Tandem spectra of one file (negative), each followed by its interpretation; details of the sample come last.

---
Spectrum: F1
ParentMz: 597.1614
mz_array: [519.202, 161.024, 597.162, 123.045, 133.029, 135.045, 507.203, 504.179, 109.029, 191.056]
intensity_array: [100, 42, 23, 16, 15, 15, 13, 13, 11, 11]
Tentative formulas, best first: C31H33O8S2- 0.67. If right, neutral C31H34O8S2, [M-H]-. Under C31H33O8S2-: fragment formulas: 519.202 C30H31O8-, 507.203 C29H31O8-, 161.024 C9H5O3-, 135.045 C8H7O2-, 133.029 C8H5O2-, 123.045 C7H7O2-, 109.029 C6H5O2-. CE 27.5.

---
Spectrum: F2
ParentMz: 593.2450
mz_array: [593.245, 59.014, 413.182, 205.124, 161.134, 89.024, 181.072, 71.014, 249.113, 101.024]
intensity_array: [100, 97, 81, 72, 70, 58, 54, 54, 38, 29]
Losses from the precursor: C6H12O6 to 413.182. Tentative formulas, best first: C26H41O15- 0.62; C27H37N4O11- 0.29. Under C26H41O15-: fragment formulas: 413.182 C20H29O9-, 249.113 C14H17O4-, 205.124 C13H17O2-, 181.072 C6H13O6-, 161.134 C12H17-, 101.024 C4H5O3-, 89.024 C3H5O3-, 71.014 C3H3O2-, 59.014 C2H3O2-. CE 27.5.

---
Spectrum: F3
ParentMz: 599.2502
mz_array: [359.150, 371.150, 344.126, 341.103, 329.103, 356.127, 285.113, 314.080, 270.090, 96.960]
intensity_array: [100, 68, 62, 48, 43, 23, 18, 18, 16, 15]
Tentative composition C32H39O11-. CE 27.5.
Peaks: m/z 371.150 C21H23O6-; m/z 359.150 C20H23O6-; m/z 356.127 C20H20O6-•; m/z 344.126 C19H20O6-•; m/z 341.103 C19H17O6-; m/z 329.103 C18H17O6-; m/z 314.080 C17H14O6-•; m/z 285.113 C17H17O4-; m/z 270.090 C16H14O4-•

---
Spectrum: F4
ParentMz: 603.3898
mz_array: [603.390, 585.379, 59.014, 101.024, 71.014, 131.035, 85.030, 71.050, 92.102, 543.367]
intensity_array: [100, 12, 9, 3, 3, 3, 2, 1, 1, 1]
Likely ziyuglycoside II, CC1CCC2(C(=O)O)CCC3(C)C(=CCC4C5(C)CCC(OC6OCC(O)C(O)C6O)C(C)(C)C5CCC43C)C2C1(C)O or a close isomer (C35H56O8, [M-H]-). CE 27.5.
Peaks: m/z 603.390 C35H55O8- precursor; m/z 585.379 C35H53O7- (loss of H2O); m/z 543.367 C33H51O6- (loss of C2H4O2); m/z 131.035 C5H7O4-; m/z 101.024 C4H5O3-; m/z 85.030 C4H5O2-; m/z 71.050 C4H7O-; m/z 71.014 C3H3O2-; m/z 59.014 C2H3O2-
Candidates for C35H56O8 [M-H]-, with the chance of each: 17% ziyuglycoside II, CC1CCC2(C(=O)O)CCC3(C)C(=CCC4C5(C)CCC(OC6OCC(O)C(O)C6O)C(C)(C)C5CCC43C)C2C1(C)O; 83% something else

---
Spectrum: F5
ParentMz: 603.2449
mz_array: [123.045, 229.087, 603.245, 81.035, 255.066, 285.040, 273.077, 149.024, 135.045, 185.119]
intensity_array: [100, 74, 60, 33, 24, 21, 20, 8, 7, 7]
Low-mass fragments fit 123.045 C7H7O2-, 81.035 C5H5O-. Tentative formulas, best first: C31H39O12- 0.31. CE 27.5.

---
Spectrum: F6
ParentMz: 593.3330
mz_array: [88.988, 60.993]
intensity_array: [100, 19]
Tentative composition C32H49O10-. CE 27.5.
Peaks: m/z 88.988 C2HO4-; m/z 60.993 CHO3-

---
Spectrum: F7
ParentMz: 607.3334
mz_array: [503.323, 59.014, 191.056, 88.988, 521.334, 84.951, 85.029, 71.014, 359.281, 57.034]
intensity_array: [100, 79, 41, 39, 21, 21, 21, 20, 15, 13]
C29H51O13-; most likely C29H52O13 as [M-H]-. No structure assigned. CE 27.5.
Peaks: m/z 521.334 C26H49O10- (loss of C3H2O3); m/z 503.323 C26H47O9- (loss of C3H4O4); m/z 359.281 C20H39O5-; m/z 191.056 C7H11O6-; m/z 88.988 C2HO4-; m/z 85.029 C4H5O2-; m/z 71.014 C3H3O2-; m/z 59.014 C2H3O2-; m/z 57.034 C3H5O-

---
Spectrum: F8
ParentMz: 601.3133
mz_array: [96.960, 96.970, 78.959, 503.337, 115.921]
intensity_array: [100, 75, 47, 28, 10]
Tentative composition C30H50O10P-. CE 27.5.
Peaks: m/z 503.337 C30H47O6- (loss of H3PO4); m/z 96.970 H2O4P-; m/z 78.959 O3P-

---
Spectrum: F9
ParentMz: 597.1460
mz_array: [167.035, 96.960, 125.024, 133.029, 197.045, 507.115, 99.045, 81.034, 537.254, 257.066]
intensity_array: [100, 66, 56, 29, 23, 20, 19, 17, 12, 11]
Tentative composition C26H29O16-. CE 27.5.
Peaks: m/z 507.115 C23H23O13- (loss of C3H6O3); m/z 257.066 C11H13O7-; m/z 197.045 C9H9O5-; m/z 167.035 C8H7O4-; m/z 133.029 C8H5O2-; m/z 125.024 C6H5O3-; m/z 99.045 C5H7O2-; m/z 81.034 C5H5O-

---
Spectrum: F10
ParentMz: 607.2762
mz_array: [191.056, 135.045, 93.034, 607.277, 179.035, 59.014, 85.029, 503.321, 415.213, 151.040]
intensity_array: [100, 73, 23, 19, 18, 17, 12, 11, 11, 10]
Low-mass fragments fit 93.034 C6H5O-, 85.029 C4H5O2-, 59.014 C2H3O2-. Often a marker: 93.034 (phenolate); isomers are possible. Tentative formulas, best first: C31H43O12- 0.36. CE 27.5.

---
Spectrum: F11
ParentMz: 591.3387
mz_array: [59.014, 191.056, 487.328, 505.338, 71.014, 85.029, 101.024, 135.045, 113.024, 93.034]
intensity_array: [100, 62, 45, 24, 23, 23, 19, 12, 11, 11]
C29H51O12-; most likely C29H52O12 as [M-H]-. No structure assigned. CE 27.5.
Peaks: m/z 505.338 C26H49O9- (loss of C3H2O3); m/z 487.328 C26H47O8- (loss of C3H4O4); m/z 191.056 C7H11O6-; m/z 135.045 C8H7O2-; m/z 113.024 C5H5O3-; m/z 101.024 C4H5O3-; m/z 93.034 C6H5O-; m/z 85.029 C4H5O2-; m/z 71.014 C3H3O2-; m/z 59.014 C2H3O2-

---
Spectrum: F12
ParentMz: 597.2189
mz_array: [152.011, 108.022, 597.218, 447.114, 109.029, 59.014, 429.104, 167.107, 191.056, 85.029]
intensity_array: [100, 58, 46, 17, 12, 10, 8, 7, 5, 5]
Tentative formulas, best first: C28H37O14- 0.60. If right, neutral C28H38O14, [M-H]-. Under C28H37O14-: assigned ions: 447.114 C18H23O13-, 429.104 C18H21O12-, 191.056 C7H11O6-, 167.107 C10H15O2-, 109.029 C6H5O2-, 85.029 C4H5O2-, 59.014 C2H3O2-. CE 27.5.

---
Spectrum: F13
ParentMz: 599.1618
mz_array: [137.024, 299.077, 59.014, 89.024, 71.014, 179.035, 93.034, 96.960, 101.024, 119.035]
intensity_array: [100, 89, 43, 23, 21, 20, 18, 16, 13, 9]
Tentative composition C26H31O16-. CE 27.5.
Peaks: m/z 299.077 C13H15O8-; m/z 179.035 C9H7O4-; m/z 137.024 C7H5O3-; m/z 119.035 C4H7O4-; m/z 101.024 C4H5O3-; m/z 93.034 C6H5O-; m/z 89.024 C3H5O3-; m/z 71.014 C3H3O2-; m/z 59.014 C2H3O2-

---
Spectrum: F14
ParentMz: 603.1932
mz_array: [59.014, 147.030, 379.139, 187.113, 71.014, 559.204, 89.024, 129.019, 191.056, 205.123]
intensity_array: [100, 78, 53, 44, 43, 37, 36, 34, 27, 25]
C26H35O16-; most likely C26H36O16 as [M-H]-. No structure assigned. CE 27.5.
Peaks: m/z 559.204 C25H35O14- (loss of CO2); m/z 379.139 C19H23O8-; m/z 205.123 C13H17O2-; m/z 191.056 C7H11O6-; m/z 187.113 C13H15O-; m/z 147.030 C5H7O5-; m/z 129.019 C5H5O4-; m/z 89.024 C3H5O3-; m/z 71.014 C3H3O2-; m/z 59.014 C2H3O2-

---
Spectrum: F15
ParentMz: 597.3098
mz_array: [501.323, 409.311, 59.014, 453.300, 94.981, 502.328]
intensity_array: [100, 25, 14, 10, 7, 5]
Low-mass fragments fit 59.014 C2H3O2-. Tentative formulas, best first: C32H45N4O5S- 0.09. CE 27.5.

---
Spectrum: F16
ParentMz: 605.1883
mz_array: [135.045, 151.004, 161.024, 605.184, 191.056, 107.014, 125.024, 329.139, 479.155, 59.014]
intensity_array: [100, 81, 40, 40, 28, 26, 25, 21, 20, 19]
Low-mass fragments fit 125.024 C6H5O3-, 59.014 C2H3O2-. Tentative formulas, best first: C29H33O14- 0.41. CE 27.5.

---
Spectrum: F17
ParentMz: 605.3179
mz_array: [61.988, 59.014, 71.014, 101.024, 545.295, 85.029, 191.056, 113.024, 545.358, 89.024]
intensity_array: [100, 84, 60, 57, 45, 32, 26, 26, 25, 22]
Composition C29H49O13-; not identified further. CE 27.5.
Peaks: m/z 545.295 C27H45O11- (loss of C2H4O2); m/z 191.056 C7H11O6-; m/z 113.024 C5H5O3-; m/z 101.024 C4H5O3-; m/z 89.024 C3H5O3-; m/z 85.029 C4H5O2-; m/z 71.014 C3H3O2-; m/z 59.014 C2H3O2-

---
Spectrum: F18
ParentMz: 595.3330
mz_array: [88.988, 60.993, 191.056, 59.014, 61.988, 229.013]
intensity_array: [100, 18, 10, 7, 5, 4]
Tentative formulas, best first: C28H51O13- 0.84; C29H47N4O9- 0.15. Under C28H51O13-: main product ions: 191.056 C7H11O6-, 88.988 C2HO4-, 60.993 CHO3-, 59.014 C2H3O2-. CE 27.5.

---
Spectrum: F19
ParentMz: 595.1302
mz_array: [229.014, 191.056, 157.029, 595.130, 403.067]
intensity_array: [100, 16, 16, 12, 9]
Tentative composition C26H27O16-. CE 27.5.
Peaks: m/z 595.130 C26H27O16- precursor; m/z 403.067 C19H15O10- (loss of C7H12O6); m/z 191.056 C7H11O6-

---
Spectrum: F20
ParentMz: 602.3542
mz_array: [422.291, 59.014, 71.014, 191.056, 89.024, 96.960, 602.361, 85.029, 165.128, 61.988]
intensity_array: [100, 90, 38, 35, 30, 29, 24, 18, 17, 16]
Losses from the precursor: C6H12O6 to 422.291. Tentative formulas, best first: C30H52NO11- 0.63. Under C30H52NO11-: assigned ions: 422.291 C24H40NO5-, 191.056 C7H11O6-, 165.128 C11H17O-, 89.024 C3H5O3-, 85.029 C4H5O2-, 71.014 C3H3O2-, 59.014 C2H3O2-. CE 27.5.

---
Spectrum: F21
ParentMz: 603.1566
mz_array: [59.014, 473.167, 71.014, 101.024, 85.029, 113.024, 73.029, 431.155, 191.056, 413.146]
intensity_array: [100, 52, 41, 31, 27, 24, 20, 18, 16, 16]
Tentative composition C25H31O17-. CE 27.5.
Peaks: m/z 473.167 C21H29O12- (loss of C4H2O5); m/z 431.155 C19H27O11- (loss of C6H4O6); m/z 413.146 C19H25O10- (loss of C6H6O7); m/z 191.056 C7H11O6-; m/z 113.024 C5H5O3-; m/z 101.024 C4H5O3-; m/z 85.029 C4H5O2-; m/z 73.029 C3H5O2-; m/z 71.014 C3H3O2-; m/z 59.014 C2H3O2-

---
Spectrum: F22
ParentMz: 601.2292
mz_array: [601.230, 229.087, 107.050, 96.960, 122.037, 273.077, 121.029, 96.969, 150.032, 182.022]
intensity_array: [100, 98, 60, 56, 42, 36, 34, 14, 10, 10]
Low-mass fragments fit 107.050 C7H7O-. CE 27.5.

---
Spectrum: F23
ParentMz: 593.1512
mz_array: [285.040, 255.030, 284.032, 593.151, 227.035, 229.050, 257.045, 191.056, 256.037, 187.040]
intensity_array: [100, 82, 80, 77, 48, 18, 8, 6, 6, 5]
Tentatively kaempferol-3-O-rutinoside, CC1OC(OCC2OC(Oc3c(-c4ccc(O)cc4)oc4cc(O)cc(O)c4c3=O)C(O)C(O)C2O)C(O)C(O)C1O or a related isomer (C27H30O15, [M-H]-). Class: Flavonoids. CE 27.5.
Peaks: m/z 593.151 C27H29O15- precursor; m/z 285.040 C15H9O6-; m/z 284.032 C15H8O6-•; m/z 257.045 C14H9O5-; m/z 229.050 C13H9O4-; m/z 227.035 C13H7O4-; m/z 191.056 C7H11O6-; m/z 187.040 C11H7O3-
Candidates for C27H30O15 [M-H]-, with the chance of each: 67% kaempferol-3-O-rutinoside, CC1OC(OCC2OC(Oc3c(-c4ccc(O)cc4)oc4cc(O)cc(O)c4c3=O)C(O)C(O)C2O)C(O)C(O)C1O; 3% Kaempferol-3-O-glucoside-3''-rhamnoside, CC1OC(OC2C(O)C(CO)OC(Oc3c(-c4ccc(O)cc4)oc4cc(O)cc(O)c4c3=O)C2O)C(O)C(O)C1O; 3% Kaempferol-7-O-neohesperidoside, CC1OC(OC2C(Oc3c(-c4ccc(O)cc4)oc4cc(O)cc(O)c4c3=O)OC(CO)C(O)C2O)C(O)C(O)C1O; 27% something else

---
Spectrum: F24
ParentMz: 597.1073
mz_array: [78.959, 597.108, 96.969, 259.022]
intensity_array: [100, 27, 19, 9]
Tentative formulas, best first: C18H30O20P- 0.76. If right, neutral C18H31O20P, [M-H]-. Under C18H30O20P-: assigned ions: 259.022 C6H12O9P-, 96.969 H2O4P-, 78.959 O3P-. CE 27.5.

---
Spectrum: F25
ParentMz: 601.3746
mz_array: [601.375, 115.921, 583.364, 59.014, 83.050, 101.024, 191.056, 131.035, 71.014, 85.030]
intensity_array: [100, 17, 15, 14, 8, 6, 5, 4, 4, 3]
Losses from the precursor: H2O to 583.364. Low-mass fragments fit 131.035 C5H7O4-, 101.024 C4H5O3-, 85.030 C4H5O2-, 83.050 C5H7O-, 71.014 C3H3O2-, 59.014 C2H3O2-. CE 27.5.

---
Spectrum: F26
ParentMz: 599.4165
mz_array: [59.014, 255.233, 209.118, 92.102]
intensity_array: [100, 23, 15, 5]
Low-mass fragments fit 59.014 C2H3O2-. Tentative formulas, best first: C33H59O9- 0.38. CE 27.5.

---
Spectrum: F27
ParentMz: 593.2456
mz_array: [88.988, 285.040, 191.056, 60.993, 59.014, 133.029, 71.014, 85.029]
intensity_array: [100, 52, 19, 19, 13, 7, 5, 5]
Low-mass fragments fit 59.014 C2H3O2-. Tentative formulas, best first: C26H41O15- 0.26. CE 27.5.

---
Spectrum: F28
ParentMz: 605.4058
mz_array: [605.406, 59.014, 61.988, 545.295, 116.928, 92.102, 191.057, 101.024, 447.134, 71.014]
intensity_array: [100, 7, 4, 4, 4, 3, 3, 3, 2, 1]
Low-mass fragments fit 101.024 C4H5O3-, 71.014 C3H3O2-, 59.014 C2H3O2-. CE 27.5.

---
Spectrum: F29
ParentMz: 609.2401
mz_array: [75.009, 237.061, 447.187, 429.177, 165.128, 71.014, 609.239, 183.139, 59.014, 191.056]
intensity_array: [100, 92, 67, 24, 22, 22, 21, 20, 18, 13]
Losses from the precursor: C6H10O5 to 447.187, C6H12O6 to 429.177. Tentative formulas, best first: C26H41O16- 0.59. Under C26H41O16-: main product ions: 447.187 C20H31O11-, 429.177 C20H29O10-, 237.061 C8H13O8-, 191.056 C7H11O6-, 183.139 C11H19O2-, 165.128 C11H17O-, 75.009 C2H3O3-, 71.014 C3H3O2-, 59.014 C2H3O2-. CE 27.5.

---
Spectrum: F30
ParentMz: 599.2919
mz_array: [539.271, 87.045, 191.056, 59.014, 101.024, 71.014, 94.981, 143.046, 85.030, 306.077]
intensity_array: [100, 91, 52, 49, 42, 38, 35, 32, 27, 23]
Losses from the precursor: C2H4O2 to 539.271. Tentative formulas, best first: C27H43N4O11- 0.75. Under C27H43N4O11-: fragments: 539.271 C25H39N4O9-, 306.077 C18H12NO4-, 191.056 C7H11O6-, 143.046 C5H7N2O3-, 101.024 C4H5O3-, 87.045 C4H7O2-, 85.030 C4H5O2-, 71.014 C3H3O2-, 59.014 C2H3O2-. CE 27.5.

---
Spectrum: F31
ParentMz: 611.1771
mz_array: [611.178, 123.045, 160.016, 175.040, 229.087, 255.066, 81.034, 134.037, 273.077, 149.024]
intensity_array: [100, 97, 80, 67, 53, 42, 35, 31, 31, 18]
Low-mass fragments fit 123.045 C7H7O2-, 81.034 C5H5O-. Tentative formulas, best first: C31H31O13- 0.37. CE 27.5.

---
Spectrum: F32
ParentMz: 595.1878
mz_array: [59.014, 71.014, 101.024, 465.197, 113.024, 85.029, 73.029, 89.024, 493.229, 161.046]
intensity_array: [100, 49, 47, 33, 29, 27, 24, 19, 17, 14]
C24H35O17-; most likely C24H36O17 as [M-H]-. No structure assigned. CE 27.5.
Peaks: m/z 465.197 C20H33O12- (loss of C4H2O5); m/z 161.046 C6H9O5-; m/z 113.024 C5H5O3-; m/z 101.024 C4H5O3-; m/z 89.024 C3H5O3-; m/z 85.029 C4H5O2-; m/z 73.029 C3H5O2-; m/z 71.014 C3H3O2-; m/z 59.014 C2H3O2-
Candidates for C24H36O17 [M-H]-, with the chance of each: 22% OCC1OC(OCC2OC(OCC3OC(Oc4ccc(O)cc4)C(O)C(O)C3O)C(O)C(O)C2O)C(O)C(O)C1O; 78% something else

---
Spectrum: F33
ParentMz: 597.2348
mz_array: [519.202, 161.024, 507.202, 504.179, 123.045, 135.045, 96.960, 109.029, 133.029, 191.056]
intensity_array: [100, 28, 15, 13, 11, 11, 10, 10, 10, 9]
C32H37O11-; most likely C30H34O9 as [M+CH3COO]-. No structure assigned. CE 27.5.
Peaks: m/z 519.202 C30H31O8- (loss of C2H6O3); m/z 507.202 C29H31O8- (loss of C3H6O3); m/z 504.179 C29H28O8-•; m/z 191.056 C7H11O6-; m/z 161.024 C9H5O3-; m/z 135.045 C8H7O2-; m/z 133.029 C8H5O2-; m/z 123.045 C7H7O2-; m/z 109.029 C6H5O2-
Candidates for C30H34O9 [M+CH3COO]-, with the chance of each: 35% Spathulatol, COc1cc(C2Oc3c(OC)cc4c(c3C2CO)C(c2ccc(O)c(OC)c2)C(CO)C(CO)C4)ccc1O; 65% something else

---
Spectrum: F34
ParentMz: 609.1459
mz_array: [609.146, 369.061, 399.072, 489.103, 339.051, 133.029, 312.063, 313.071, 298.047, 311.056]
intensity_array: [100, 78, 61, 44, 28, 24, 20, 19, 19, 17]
Likely Luteolin 6-C-glucoside 8-C-arabinoside, O=c1cc(-c2ccc(O)c(O)c2)oc2c(C3OC(CO)C(O)C(O)C3O)c(O)c(C3OC(CO)C(O)C(O)C3O)c(O)c12 or a close isomer (C27H30O16, [M-H]-). CE 27.5.
Peaks: m/z 609.146 C27H29O16- precursor; m/z 489.103 C23H21O12- (loss of C4H8O4); m/z 399.072 C20H15O9-; m/z 369.061 C19H13O8-; m/z 339.051 C18H11O7-; m/z 313.071 C17H13O6-; m/z 312.063 C17H12O6-•; m/z 311.056 C17H11O6-; m/z 298.047 C16H10O6-•; m/z 133.029 C8H5O2-
Candidates for C27H30O16 [M-H]-, with the chance of each: 27% Luteolin 6-C-glucoside 8-C-arabinoside, O=c1cc(-c2ccc(O)c(O)c2)oc2c(C3OC(CO)C(O)C(O)C3O)c(O)c(C3OC(CO)C(O)C(O)C3O)c(O)c12; 73% something else

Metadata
Study organism: Nerium oleander
Mass spectrometer: Q Exactive
Project: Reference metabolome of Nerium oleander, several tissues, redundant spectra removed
